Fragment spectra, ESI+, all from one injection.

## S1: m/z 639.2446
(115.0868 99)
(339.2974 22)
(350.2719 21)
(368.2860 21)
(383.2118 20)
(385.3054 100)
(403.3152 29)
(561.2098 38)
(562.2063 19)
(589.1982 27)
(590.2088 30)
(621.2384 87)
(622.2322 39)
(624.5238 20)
Ion formula probably C35H35N4O8+. This scan alone may not settle the call. Eluted at 365 s.

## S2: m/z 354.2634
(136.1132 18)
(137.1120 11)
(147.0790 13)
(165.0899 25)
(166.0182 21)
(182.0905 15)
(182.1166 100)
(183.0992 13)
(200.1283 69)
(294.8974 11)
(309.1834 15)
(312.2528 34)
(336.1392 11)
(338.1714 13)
Mass differences fit C2H2O to 312.2528. Ion formula probably C20H36NO4+. Eluted at 370 s.

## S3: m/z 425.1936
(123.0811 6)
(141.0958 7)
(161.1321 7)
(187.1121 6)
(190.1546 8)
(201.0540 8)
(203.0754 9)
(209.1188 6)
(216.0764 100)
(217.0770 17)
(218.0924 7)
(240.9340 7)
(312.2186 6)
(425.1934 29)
Likely formula C23H30O6 ([M+Na]+, ion C23H30NaO6+). Eluted at 373 s.
Structure candidates for C23H30O6 [M+Na]+, most likely first: C=CCc1cc(OC)c(OC(C)C(OCC)c2ccc(O)c(OC)c2)c(OC)c1 0.45; C=CCc1cc(OC)c(OC(C)Cc2cc(OC)c(OC)c(OC)c2)c(OC)c1 0.07; not listed 0.48

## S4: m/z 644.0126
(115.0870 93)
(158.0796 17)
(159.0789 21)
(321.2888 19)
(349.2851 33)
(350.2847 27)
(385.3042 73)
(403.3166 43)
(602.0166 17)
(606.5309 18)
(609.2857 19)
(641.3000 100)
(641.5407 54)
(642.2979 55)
Small ions: 115.0870 C5H11N2O+. Eluted at 375 s.

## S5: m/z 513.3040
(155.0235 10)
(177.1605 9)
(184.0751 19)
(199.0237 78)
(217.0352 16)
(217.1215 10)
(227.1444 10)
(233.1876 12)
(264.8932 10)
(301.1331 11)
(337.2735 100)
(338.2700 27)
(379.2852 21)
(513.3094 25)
Mass differences fit C6H8O6 to 337.2735. Ion formula probably C27H45O9+. Eluted at 380 s.

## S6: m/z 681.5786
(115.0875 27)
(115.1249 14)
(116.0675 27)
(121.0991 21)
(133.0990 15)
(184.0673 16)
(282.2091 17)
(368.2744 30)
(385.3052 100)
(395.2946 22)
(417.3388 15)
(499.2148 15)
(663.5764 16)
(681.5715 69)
Small ions: 115.0875 C5H11N2O+. Eluted at 383 s.

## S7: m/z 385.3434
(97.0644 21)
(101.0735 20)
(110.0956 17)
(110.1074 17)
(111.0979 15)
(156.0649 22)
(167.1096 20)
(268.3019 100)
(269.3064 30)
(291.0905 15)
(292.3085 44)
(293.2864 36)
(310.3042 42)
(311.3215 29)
Ion formula probably C22H45N2O3+. This scan alone may not settle the call. Some main peaks are unassigned, so the spectrum may be mixed. Eluted at 393 s.

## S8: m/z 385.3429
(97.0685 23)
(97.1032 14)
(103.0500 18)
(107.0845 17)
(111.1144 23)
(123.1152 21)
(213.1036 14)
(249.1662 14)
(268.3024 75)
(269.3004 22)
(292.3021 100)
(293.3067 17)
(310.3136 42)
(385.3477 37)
Ion formula probably C22H45N2O3+. This scan alone may not settle the call. Eluted at 394 s.

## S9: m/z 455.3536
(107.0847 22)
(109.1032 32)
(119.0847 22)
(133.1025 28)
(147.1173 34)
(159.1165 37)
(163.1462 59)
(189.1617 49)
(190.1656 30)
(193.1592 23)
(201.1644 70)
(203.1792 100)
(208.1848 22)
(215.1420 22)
Ion formula probably C30H47O3+. Some main peaks are unassigned, so the spectrum may be mixed. Eluted at 404 s.

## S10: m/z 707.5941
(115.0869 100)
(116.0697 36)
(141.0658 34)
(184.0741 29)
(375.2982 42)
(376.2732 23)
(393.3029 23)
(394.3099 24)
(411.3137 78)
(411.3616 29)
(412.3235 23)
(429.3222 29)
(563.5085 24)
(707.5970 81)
Small ions: 116.0697 C5H10NO2+, 115.0869 C5H11N2O+. Eluted at 409 s.

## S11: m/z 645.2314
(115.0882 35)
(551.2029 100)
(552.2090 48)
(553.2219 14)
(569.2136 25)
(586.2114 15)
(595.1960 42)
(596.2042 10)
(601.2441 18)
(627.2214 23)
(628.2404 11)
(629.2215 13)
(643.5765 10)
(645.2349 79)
Mass differences fit H2O to 627.2214, CO2 to 601.2441. Eluted at 412 s.

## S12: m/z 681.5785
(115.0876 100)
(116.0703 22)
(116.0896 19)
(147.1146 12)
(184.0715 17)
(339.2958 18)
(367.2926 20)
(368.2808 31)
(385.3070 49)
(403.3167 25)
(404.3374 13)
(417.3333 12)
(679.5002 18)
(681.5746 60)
Ion formula probably C40H77N2O6+. Eluted at 416 s.
Structure candidates for C40H76N2O6 [M+H]+, most likely first: CCCCCCCCCCCCCC(CC(=O)NC(CCCN)C(=O)O)OC(=O)C(O)CCCCCCCCC1CC1CCCCCC 0.25; CCCCCCCCCCCCCC(CC(=O)NC(CCCN)C(=O)O)OC(=O)CC(O)CCCCCCCC1CC1CCCCCC 0.04; not listed 0.71

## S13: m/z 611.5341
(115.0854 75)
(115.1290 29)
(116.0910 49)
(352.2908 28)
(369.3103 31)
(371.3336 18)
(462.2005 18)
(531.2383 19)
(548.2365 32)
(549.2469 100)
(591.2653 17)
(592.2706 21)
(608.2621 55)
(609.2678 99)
Ion formula probably C36H71N2O5+. This scan alone may not settle the call. Some main peaks are unassigned, so the spectrum may be mixed. Eluted at 420 s.

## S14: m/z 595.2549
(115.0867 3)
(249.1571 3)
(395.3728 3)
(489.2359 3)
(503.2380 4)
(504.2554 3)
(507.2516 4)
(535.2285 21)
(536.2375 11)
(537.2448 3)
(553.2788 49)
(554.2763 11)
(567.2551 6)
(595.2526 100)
Likely formula C34H34N4O6 ([M+H]+, ion C34H35N4O6+). Eluted at 421 s.

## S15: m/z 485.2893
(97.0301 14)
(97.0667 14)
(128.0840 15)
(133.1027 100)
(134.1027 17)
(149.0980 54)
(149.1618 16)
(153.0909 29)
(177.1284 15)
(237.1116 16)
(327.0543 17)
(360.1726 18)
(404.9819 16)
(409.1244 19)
Ion formula probably C29H41O6+. Some main peaks are unassigned, so the spectrum may be mixed. Eluted at 424 s.

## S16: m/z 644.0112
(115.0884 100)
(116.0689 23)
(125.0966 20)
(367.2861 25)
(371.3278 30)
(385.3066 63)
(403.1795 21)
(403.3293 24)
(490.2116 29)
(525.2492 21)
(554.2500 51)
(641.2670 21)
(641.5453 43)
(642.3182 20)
Not annotated. Eluted at 426 s.

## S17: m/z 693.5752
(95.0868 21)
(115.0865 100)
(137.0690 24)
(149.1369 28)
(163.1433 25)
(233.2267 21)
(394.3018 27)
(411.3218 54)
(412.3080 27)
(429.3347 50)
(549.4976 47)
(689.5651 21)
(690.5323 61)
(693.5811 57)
Small ions: 163.1433 C7H19N2O2+, 115.0865 C5H11N2O+, 95.0868 C7H11+. Eluted at 427 s.

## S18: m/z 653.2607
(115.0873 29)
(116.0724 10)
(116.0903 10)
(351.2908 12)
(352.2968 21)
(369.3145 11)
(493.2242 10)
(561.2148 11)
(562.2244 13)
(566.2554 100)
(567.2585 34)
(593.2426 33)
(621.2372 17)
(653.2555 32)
Mass differences fit CH4O to 621.2372, C2H4O2 to 593.2426. Small ions: 115.0873 C5H11N2O+. Eluted at 428 s.

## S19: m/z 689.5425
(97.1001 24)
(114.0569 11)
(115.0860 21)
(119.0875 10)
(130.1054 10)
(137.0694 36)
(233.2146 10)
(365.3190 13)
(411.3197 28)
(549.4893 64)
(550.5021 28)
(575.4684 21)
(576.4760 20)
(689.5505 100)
Small ions: 115.0860 C5H11N2O+, 97.1001 C7H13+. Eluted at 432 s.

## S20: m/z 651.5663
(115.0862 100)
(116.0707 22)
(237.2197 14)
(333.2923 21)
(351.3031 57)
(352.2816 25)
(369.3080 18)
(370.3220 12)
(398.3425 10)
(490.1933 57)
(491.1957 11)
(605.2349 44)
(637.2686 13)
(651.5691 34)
Ion formula probably C39H75N2O5+. Eluted at 450 s.
Structure candidates for C39H74N2O5 [M+H]+, most likely first: CCCCCCCCC=CCCCCCCCC(=O)OC(CCCCCCCC)CCCCCCC(=O)NC(CCCN)C(=O)O 0.20; not listed 0.80

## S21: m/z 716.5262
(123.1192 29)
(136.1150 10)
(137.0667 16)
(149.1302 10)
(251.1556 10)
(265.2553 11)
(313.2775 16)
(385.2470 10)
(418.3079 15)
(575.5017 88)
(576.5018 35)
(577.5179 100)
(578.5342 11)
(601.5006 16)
Likely the lipid PE 34:2 (C39H74NO8P, [M+H]+). This scan alone may not settle the call. Eluted at 454 s.

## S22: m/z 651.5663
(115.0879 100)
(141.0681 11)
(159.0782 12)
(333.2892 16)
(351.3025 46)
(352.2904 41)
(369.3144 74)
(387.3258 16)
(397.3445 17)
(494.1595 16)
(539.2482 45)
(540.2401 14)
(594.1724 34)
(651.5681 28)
Ion formula probably C39H75N2O5+. This scan alone may not settle the call. Eluted at 466 s.

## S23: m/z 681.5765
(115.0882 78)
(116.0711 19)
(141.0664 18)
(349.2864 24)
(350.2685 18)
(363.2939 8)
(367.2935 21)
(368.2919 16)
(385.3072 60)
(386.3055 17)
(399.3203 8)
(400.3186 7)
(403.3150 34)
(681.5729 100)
Ion formula probably C40H77N2O6+. Eluted at 469 s.
Structure candidates for C40H76N2O6 [M+H]+, most likely first: CCCCCCCCCCCCCC(CC(=O)NC(CCCN)C(=O)O)OC(=O)C(O)CCCCCCCCC1CC1CCCCCC 0.21; CCCCCCCCCCCCCC(CC(=O)NC(CCCN)C(=O)O)OC(=O)CC(O)CCCCCCCC1CC1CCCCCC 0.06; not listed 0.73

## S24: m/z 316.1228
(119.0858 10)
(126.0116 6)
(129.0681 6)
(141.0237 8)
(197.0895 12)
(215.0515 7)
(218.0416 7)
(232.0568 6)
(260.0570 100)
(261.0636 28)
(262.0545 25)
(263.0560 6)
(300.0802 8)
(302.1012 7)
Small ions: 119.0858 C9H11+. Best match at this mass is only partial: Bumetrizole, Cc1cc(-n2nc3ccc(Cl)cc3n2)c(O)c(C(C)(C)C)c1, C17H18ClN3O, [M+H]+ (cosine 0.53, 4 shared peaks). Eluted at 495 s.

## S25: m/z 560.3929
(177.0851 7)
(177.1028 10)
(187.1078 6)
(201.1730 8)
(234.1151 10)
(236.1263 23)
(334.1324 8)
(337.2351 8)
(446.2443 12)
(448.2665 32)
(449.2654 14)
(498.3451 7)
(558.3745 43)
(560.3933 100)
Ion formula probably C31H55NNaO6+. This scan alone may not settle the call. Eluted at 501 s.

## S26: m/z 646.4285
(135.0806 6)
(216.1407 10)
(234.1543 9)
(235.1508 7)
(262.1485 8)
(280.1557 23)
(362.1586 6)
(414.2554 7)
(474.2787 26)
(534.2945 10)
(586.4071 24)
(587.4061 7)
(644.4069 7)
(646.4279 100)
Mass differences fit C2H4O2 to 586.4071. Ion formula probably C35H61NNaO8+. Eluted at 503 s.

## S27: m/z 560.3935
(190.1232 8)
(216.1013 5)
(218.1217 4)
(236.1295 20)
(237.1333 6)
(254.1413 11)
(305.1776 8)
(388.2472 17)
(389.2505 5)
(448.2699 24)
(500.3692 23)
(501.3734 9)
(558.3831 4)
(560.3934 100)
Likely formula C31H55NO6 ([M+Na]+, ion C31H55NNaO6+). Eluted at 505 s.

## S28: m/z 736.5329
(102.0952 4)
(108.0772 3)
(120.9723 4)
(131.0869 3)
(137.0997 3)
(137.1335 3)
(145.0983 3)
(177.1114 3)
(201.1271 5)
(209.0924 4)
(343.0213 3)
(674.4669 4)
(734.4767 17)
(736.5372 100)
Ion formula probably C40H75NNaO9+. This ion alone may not settle the call. Eluted at 522 s.

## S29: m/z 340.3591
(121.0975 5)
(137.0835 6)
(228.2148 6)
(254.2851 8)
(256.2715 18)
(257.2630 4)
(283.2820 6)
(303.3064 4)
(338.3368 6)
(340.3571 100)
The ion is C22H46NO+. This scan alone may not settle the call. Eluted at 538 s.

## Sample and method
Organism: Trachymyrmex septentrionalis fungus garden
Mass spectrometer: maXis
Study design: Fungus garden extracts from Trachymyrmex septentrionalis ant colonies were profiled by LC-MS/MS to test an ion identity networking workflow. The design is observational across colonies, with methanol blanks and a standard mix.
Material: fungus garden
Method: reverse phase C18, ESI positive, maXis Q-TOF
Latitude and longitude as deposited: 35.86 N, 78.76 W
Extract: dichloromethane-methanol 2:1
Data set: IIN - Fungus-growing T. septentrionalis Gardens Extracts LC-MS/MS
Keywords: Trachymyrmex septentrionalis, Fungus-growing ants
